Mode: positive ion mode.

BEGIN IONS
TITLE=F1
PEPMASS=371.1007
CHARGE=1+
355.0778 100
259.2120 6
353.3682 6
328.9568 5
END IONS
Reads as siloxane background ion. This scan alone may not settle the call. Observed at 997 s.

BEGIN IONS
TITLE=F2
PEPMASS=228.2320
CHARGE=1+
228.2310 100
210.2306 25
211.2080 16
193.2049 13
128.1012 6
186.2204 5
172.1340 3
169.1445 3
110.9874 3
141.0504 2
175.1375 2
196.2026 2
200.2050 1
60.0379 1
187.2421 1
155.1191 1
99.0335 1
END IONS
Best ion formula, uncertain: C14H30NO+. This scan alone may not settle the call. Observed at 990 s.

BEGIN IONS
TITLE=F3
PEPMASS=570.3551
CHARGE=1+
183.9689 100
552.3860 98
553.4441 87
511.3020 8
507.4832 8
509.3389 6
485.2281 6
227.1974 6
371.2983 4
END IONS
Ion formula C30H53NO7P+; adduct and structure open. This scan alone may not settle the call. Some main peaks are unassigned, so the spectrum may be mixed. Observed at 1005 s.

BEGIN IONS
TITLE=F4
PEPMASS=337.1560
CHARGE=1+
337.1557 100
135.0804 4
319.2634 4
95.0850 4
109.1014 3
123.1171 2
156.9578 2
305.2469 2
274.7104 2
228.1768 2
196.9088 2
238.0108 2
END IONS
Best ion formula, uncertain: C19H26ClO3+. Observed at 1018 s.

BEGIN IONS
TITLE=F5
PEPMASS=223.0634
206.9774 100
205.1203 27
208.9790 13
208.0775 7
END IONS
Reads as siloxane background ion. This scan alone may not settle the call. Observed at 996 s.

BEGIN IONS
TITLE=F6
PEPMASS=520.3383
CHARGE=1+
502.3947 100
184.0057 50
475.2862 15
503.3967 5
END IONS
Ion formula C26H51NO7P+; adduct and structure open. This scan alone may not settle the call. Some main peaks are unassigned, so the spectrum may be mixed. Observed at 993 s.

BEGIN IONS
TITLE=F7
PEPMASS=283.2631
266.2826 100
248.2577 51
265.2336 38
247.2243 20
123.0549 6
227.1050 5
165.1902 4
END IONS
Ion formula C18H35O2+; adduct and structure open. This scan alone may not settle the call. Some main peaks are unassigned, so the spectrum may be mixed. Observed at 1006 s.

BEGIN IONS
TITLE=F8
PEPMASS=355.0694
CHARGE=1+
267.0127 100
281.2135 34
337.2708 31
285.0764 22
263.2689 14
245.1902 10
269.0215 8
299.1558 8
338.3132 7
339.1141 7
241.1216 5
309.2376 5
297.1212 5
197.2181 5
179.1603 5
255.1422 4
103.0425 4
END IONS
Reads as siloxane background ion. This scan alone may not settle the call. Observed at 994 s.

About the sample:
Sample origin: Homo sapiens
Mass spectrometer: LTQ Orbitrap Velos
Method: lipidomics, positive mode
Time: 0 hours
Material: Calu-3 2B4 cells
Treatment: MERS-CoV delta4b mutant infection
Project: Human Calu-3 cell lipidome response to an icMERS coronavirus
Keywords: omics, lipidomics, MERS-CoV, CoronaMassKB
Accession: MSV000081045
